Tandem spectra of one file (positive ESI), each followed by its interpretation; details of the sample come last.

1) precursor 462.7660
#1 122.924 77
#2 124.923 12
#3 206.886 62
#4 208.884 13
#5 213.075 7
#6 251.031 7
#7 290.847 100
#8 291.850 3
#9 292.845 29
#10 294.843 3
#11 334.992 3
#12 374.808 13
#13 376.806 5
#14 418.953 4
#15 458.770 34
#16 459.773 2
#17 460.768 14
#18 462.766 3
Likely inorganic or metal-containing ion. (p = 0.65).

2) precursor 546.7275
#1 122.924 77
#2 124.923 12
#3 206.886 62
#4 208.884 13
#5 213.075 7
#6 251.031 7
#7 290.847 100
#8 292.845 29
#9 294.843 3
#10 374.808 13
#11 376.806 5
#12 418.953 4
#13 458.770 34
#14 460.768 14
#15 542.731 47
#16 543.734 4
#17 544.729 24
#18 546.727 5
Likely inorganic or metal-containing ion. (p = 0.65).

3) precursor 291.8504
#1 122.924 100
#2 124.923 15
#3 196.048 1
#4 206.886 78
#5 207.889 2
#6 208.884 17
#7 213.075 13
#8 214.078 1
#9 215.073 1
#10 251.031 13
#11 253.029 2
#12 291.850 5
Likely inorganic or metal-containing ion. (p = 0.65).

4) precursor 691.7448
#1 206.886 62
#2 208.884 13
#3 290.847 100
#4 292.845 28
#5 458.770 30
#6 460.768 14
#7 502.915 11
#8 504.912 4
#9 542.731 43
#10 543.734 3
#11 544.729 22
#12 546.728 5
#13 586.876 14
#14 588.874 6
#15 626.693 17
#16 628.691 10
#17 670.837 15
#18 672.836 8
Likely inorganic or metal-containing ion. (p = 0.65).

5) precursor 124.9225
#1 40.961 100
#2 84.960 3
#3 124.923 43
Likely inorganic or metal-containing ion. This scan alone may not settle the call. (p = 0.78). Energy setting: 53.

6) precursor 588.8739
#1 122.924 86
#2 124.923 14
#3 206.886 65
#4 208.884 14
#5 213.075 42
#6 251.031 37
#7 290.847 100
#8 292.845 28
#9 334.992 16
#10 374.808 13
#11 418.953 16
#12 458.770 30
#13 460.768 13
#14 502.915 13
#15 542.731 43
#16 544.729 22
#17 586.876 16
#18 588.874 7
Likely inorganic or metal-containing ion. (p = 0.65).

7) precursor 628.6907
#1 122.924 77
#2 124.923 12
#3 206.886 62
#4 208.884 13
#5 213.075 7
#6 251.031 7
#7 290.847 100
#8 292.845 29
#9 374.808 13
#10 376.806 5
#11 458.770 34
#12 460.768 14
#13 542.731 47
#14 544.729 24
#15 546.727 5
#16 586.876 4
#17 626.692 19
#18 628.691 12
Likely inorganic or metal-containing ion. (p = 0.80).

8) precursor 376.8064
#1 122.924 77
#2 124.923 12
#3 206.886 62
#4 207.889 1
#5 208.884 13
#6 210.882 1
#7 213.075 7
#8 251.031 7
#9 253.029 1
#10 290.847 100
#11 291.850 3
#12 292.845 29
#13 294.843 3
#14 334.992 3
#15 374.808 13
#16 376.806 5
Likely inorganic or metal-containing ion. (p = 0.80).

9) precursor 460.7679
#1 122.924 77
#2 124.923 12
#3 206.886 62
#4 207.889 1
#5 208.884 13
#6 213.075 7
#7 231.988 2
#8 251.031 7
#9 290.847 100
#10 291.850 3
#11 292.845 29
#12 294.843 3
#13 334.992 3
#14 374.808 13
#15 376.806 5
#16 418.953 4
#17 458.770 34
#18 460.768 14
Likely inorganic or metal-containing ion. (p = 0.80).

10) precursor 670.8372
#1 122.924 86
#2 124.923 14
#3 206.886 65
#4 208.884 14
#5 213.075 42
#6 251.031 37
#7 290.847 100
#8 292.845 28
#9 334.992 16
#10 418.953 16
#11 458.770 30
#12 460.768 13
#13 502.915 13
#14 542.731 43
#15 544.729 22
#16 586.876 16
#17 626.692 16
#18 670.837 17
Likely inorganic or metal-containing ion. (p = 0.65).

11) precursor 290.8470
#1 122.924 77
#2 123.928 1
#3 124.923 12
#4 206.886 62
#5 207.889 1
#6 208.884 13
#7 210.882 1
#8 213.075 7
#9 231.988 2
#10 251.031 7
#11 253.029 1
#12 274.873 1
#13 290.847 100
Likely inorganic or metal-containing ion. (p = 0.80).

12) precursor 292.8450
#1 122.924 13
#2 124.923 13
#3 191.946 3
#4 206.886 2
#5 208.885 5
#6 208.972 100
Likely inorganic or metal-containing ion. (p = 0.80). Energy setting: 53.

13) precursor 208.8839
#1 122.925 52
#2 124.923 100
Likely inorganic or metal-containing ion. This scan alone may not settle the call. (p = 0.78). Energy setting: 53.

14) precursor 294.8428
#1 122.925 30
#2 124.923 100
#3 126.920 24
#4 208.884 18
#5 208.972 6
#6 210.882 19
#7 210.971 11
Likely inorganic or metal-containing ion. (p = 0.80). Energy setting: 53.

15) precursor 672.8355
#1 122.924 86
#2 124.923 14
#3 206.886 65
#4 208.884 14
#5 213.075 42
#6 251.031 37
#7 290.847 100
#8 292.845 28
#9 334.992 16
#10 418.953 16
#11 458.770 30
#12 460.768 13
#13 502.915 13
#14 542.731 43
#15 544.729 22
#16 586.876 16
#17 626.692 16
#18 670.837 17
Likely inorganic or metal-containing ion. (p = 0.65).
